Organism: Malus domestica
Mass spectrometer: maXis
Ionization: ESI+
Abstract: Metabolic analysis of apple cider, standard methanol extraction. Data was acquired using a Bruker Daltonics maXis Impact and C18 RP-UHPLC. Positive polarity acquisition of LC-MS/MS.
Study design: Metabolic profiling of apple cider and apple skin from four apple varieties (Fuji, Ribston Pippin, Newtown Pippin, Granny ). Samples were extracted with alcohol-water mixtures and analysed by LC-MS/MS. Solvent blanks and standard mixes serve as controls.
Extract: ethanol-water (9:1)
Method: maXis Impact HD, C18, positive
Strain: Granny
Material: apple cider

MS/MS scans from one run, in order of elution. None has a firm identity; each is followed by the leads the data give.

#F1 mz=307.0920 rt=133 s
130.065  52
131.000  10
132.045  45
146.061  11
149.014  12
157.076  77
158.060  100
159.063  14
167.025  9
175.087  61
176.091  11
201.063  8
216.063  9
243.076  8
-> By mass alone: 157.076 C10H9N2+, 130.065 C9H8N+. Formula: undetermined. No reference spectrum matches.

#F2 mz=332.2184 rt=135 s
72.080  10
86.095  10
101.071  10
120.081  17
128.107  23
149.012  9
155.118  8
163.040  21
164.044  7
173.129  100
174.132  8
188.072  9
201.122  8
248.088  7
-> Ion C15H30N3O5+, likely [M+H]+ of C15H29N3O5; structure open. Confidence 0.94.
Chance of each structure for C15H29N3O5 [M+H]+: Thr-Val-Ile, CCC(C)C(NC(=O)C(NC(=O)C(N)C(C)O)C(C)C)C(=O)O (0.19); Thr-Val-Leu, CC(C)CC(NC(=O)C(NC(=O)C(N)C(C)O)C(C)C)C(=O)O (0.17); something else (0.64)
Annotated peaks: 72.080 C4H10N+; 101.071 C4H9N2O+; 120.081 C8H10N+; 128.107 C7H14NO+; 155.118 C8H15N2O+; 173.129 C8H17N2O2+

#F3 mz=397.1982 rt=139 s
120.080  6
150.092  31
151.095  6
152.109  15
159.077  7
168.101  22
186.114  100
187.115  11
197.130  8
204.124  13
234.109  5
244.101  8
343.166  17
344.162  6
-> Precursor loses 3 H2O to 343.166. By mass alone: 159.077 C6H11N2O3+, 150.092 C9H12NO+. Formula: undetermined. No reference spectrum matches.

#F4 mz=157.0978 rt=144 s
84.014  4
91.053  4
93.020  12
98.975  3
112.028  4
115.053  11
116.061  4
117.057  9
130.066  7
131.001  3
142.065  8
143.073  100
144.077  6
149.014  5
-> Formula: undetermined. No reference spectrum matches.

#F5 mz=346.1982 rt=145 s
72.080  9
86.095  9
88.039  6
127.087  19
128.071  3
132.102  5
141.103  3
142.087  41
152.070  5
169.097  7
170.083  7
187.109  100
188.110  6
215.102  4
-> Tentatively Asp-Val-Leu, CC(C)CC(NC(=O)C(NC(=O)C(N)CC(=O)O)C(C)C)C(=O)O or a related isomer (C15H27N3O6, [M+H]+). Class: Polypeptides. Confidence 0.51.
Chance of each structure for C15H27N3O6 [M+H]+: Asp-Val-Leu, CC(C)CC(NC(=O)C(NC(=O)C(N)CC(=O)O)C(C)C)C(=O)O (0.18); Asp-Val-Ile, CCC(C)C(NC(=O)C(NC(=O)C(N)CC(=O)O)C(C)C)C(=O)O (0.08); something else (0.74)
Annotated peaks: 72.080 C4H10N+; 88.039 C3H6NO2+; 127.087 C6H11N2O+; 132.102 C6H14NO2+; 142.087 C7H12NO2+; 152.070 C8H10NO2+; 169.097 C8H13N2O2+; 187.109 C8H15N2O3+

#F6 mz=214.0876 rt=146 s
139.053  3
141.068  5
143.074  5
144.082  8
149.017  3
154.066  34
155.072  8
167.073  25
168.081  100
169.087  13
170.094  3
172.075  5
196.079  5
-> Ion formula probably C13H12NO2+. Another ion of the same compound would help confirm this. Confidence 0.84.
Annotated peaks: 144.082 C10H10N+ (C3H2O2 lost); 154.066 C11H8N+ (C2H4O2 lost); 167.073 C12H9N+•; 168.081 C12H10N+ (CH2O2 lost); 172.075 C11H10NO+ (C2H2O lost)

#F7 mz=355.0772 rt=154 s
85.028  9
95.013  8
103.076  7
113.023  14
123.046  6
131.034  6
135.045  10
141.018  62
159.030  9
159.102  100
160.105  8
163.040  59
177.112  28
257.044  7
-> By mass alone: 141.018 C6H5O4+, 113.023 C5H5O3+, 95.013 C5H3O2+. Formula: undetermined. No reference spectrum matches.

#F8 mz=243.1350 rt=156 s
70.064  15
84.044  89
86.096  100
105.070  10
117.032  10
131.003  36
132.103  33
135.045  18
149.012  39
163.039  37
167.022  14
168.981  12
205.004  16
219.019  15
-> Ion C11H19N2O4+, likely [M+H]+ of C11H18N2O4; structure open. Class: Carboxylic acids and derivatives. Confidence 0.80.
Annotated peaks: 70.064 C4H8N+; 84.044 C4H6NO+; 86.096 C5H12N+; 105.070 C8H9+; 135.045 C8H7O2+

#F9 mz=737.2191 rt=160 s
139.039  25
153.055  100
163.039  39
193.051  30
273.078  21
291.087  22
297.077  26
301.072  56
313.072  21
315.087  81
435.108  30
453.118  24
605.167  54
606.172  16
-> By mass alone: 153.055 C8H9O3+, 139.039 C7H7O3+. Formula: undetermined. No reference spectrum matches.

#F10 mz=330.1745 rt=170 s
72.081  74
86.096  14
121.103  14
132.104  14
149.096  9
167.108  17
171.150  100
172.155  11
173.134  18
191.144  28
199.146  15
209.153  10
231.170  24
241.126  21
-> The ion is C16H28NO4S+. This scan alone may not settle the call.

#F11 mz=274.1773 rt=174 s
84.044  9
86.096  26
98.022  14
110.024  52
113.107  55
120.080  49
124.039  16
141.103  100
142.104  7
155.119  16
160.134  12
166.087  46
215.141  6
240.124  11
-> By mass alone: 160.134 C8H18NO2+, 155.119 C8H15N2O+, 141.103 C7H13N2O+, 124.039 C6H6NO2+, 120.080 C8H10N+, 113.107 C6H13N2+, 110.024 C5H4NO2+, 84.044 C4H6NO+. Formula candidates: C12H24N3O4+ (60% of fragment height). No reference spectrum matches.

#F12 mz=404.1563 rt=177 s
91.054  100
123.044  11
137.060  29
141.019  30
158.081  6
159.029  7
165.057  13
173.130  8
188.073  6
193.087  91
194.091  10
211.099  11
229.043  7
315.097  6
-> Ion formula probably C17H26NO10+. Another ion of the same compound would help confirm this. Confidence 0.90.
Annotated peaks: 91.054 C7H7+; 123.044 C7H7O2+; 137.060 C8H9O2+; 141.019 C6H5O4+; 158.081 C7H12NO3+; 159.029 C6H7O5+; 165.057 C12H7N+•; 211.099 C14H13NO+•

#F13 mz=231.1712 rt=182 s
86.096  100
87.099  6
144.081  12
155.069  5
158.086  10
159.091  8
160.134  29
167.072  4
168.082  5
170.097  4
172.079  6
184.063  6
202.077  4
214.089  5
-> Ion C11H23N2O3+, likely [M+H]+ of C11H22N2O3; structure open. Class: Carboxylic acids and derivatives. Confidence 0.79.
Annotated peaks: 86.096 C5H12N+; 160.134 C8H18NO2+ (C3H5NO lost)

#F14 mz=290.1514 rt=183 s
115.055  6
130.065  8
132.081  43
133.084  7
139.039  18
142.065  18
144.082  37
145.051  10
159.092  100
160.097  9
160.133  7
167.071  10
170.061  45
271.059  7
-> [M+H]+ of C15H19N3O3; probably CC(C)(NC(=O)C(N)Cc1c[nH]c2ccccc12)C(=O)O or a near isomer. Class: Carboxylic acids and derivatives. Confidence 0.76.
Chance of each structure for C15H19N3O3 [M+H]+: CC(C)(NC(=O)C(N)Cc1c[nH]c2ccccc12)C(=O)O (0.21); something else (0.79)
Annotated peaks: 115.055 C9H7+; 130.065 C9H8N+; 132.081 C9H10N+; 139.039 C7H7O3+; 142.065 C10H8N+; 144.082 C10H10N+; 159.092 C10H11N2+; 167.071 C9H11O3+; 170.061 C11H8NO+

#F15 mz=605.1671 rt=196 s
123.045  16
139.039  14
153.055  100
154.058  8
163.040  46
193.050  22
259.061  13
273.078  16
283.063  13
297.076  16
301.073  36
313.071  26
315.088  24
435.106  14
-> Ion C32H29O12+, likely [M+H]+ of C32H28O12; structure open. Class: Flavonoids. Confidence 0.89.
Annotated peaks: 123.045 C7H7O2+; 139.039 C7H7O3+; 153.055 C8H9O3+; 193.050 C10H9O4+; 259.061 C14H11O5+; 297.076 C17H13O5+; 313.071 C17H13O6+; 315.088 C17H15O6+; 435.106 C24H19O8+

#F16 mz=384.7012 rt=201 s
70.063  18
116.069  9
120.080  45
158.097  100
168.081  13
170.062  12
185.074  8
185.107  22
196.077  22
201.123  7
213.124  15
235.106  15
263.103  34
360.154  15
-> By mass alone: 158.097 C11H12N+, 120.080 C8H10N+. Formula: undetermined. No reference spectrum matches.

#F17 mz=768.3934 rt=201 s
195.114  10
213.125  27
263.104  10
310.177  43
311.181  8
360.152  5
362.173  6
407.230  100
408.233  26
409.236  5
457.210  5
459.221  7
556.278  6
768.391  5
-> Ion C38H54N7O10+, likely [M+H]+ of C38H53N7O10; structure open. Confidence 0.73.
Annotated peaks: 263.104 C14H11N6+; 360.152 C13H22N5O7+; 362.173 C19H20N7O+; 407.230 C20H31N4O5+; 556.278 C28H38N5O7+; 768.391 C38H54N7O10+ (precursor)

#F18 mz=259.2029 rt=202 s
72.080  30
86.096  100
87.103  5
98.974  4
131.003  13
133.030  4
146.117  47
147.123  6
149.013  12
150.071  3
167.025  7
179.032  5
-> By mass alone: 146.117 C7H16NO2+, 86.096 C5H12N+. Formula: undetermined. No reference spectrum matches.

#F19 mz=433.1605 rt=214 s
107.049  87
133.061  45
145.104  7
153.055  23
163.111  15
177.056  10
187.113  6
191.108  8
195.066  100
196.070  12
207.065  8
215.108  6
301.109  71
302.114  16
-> By mass alone: 153.055 C8H9O3+, 107.049 C7H7O+. Formula: undetermined. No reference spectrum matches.

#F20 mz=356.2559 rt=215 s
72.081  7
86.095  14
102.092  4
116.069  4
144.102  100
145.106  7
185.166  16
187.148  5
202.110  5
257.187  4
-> Ion C18H34N3O4+, likely [M+H]+ of C18H33N3O4; structure open. Confidence 0.86.
Annotated peaks: 72.081 C4H10N+; 144.102 C7H14NO2+; 187.148 C14H19+

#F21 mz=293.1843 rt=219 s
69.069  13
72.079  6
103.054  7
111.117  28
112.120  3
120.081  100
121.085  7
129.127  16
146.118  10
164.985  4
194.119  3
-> By mass alone: 146.118 C7H16NO2+, 129.127 C8H17O+, 120.081 C8H10N+, 111.117 C8H15+, 103.054 C8H7+, 69.069 C5H9+. Formula: undetermined. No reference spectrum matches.

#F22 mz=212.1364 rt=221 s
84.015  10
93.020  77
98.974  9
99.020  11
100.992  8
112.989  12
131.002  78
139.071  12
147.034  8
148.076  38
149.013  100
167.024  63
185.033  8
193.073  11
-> Formula: undetermined. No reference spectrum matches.

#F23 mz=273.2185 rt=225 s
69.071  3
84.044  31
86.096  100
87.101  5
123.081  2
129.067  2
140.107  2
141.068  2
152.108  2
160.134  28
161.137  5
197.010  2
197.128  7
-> Ion C14H29N2O3+, likely [M+H]+ of C14H28N2O3; structure open. This scan alone may not settle the call. Confidence 0.92.
Annotated peaks: 84.044 C4H6NO+; 86.096 C5H12N+

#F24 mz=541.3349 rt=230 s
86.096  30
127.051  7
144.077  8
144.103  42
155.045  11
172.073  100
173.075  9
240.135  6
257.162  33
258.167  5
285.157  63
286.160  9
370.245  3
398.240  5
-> Ion formula probably C25H45N6O7+. Confidence 0.78.
Annotated peaks: 86.096 C5H12N+; 127.051 C5H7N2O2+; 144.077 C5H10N3O2+; 144.103 C7H14NO2+; 155.045 C6H7N2O3+; 172.073 C6H10N3O3+; 240.135 C11H18N3O3+; 285.157 C12H21N4O4+; 398.240 C18H32N5O5+

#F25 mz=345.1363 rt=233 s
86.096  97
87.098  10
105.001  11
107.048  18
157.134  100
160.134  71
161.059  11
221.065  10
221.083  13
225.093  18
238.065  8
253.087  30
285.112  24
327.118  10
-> By mass alone: 86.096 C5H12N+. Formula: undetermined. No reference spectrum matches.

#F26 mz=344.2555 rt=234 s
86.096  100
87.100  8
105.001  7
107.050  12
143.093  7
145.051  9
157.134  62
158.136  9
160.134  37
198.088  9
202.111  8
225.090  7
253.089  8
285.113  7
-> By mass alone: 160.134 C8H18NO2+, 157.134 C8H17N2O+, 145.051 C7H5N4+. Formula: undetermined. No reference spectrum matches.

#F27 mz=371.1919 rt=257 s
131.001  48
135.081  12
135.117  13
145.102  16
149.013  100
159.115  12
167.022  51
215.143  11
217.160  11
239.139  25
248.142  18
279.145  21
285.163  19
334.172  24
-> By mass alone: 145.102 C11H13+, 135.117 C10H15+, 135.081 C9H11O+. Formula: undetermined. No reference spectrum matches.

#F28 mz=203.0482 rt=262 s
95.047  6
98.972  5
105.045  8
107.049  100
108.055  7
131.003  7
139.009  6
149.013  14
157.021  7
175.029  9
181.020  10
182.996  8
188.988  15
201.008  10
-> By mass alone: 107.049 C7H7O+. Formula: undetermined. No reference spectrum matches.

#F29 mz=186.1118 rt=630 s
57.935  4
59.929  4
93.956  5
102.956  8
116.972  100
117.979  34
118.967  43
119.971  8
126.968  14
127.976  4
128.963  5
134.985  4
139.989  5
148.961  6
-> Reads as inorganic or metal-containing ion. Confidence 0.80.

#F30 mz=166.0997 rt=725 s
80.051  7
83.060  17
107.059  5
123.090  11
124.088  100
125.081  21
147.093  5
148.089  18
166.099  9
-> Precursor loses H2O to 148.089, C2H2O to 124.088. Formula candidates: C6H17NO2P+ (43% of fragment height). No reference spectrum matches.

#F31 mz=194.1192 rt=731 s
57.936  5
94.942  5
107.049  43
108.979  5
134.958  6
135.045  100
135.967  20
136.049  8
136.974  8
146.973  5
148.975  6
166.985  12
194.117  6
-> The ion is C11H16NO2+. This scan alone may not settle the call. Confidence 0.91.
Chance of each structure: (4-carboxyphenyl)methyl-trimethylazanium, C[N+](C)(C)Cc1ccc(C(=O)O)cc1 as [M]+ (0.11); 2-phenyl-2-(trimethylazaniumyl)acetate, C[N+](C)(C)C(C(=O)[O-])c1ccccc1 as [M+H]+ (0.03); C[N+](C)(C)CC(=O)c1ccc(O)cc1 as [M]+ (in silico) (0.03); something else (0.83)
Annotated peaks: 107.049 C7H7O+ (C4H9NO lost); 135.045 C8H7O2+ (C3H9N lost); 194.117 C11H16NO2+ (precursor)
